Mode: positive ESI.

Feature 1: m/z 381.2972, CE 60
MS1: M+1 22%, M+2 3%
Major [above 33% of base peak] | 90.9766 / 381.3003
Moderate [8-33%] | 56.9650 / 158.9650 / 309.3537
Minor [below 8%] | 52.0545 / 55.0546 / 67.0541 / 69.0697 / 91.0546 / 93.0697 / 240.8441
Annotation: Low-mass fragments fit 93.0697 C7H9+, 91.0546 C7H7+, 69.0697 C5H9+, 67.0541 C5H7+, 55.0546 C4H7+. Retention time: 665 s.

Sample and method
Sample origin: Cormus domestica
MS platform: Thermo Q Exactive Orbitrap
Material: fruit
Time: T1 (harvest ripening stage 1)
Method: positive mode, data-dependent top5 MS2
Extract: ethanol:water 4:1
Run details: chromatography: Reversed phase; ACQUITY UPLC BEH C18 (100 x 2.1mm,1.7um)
Data set: Metabolomics analysis of Cormus domestica (L.) fruits and the valorisation of an ethnobotanical heritage of culinary and medicinal uses in Italy
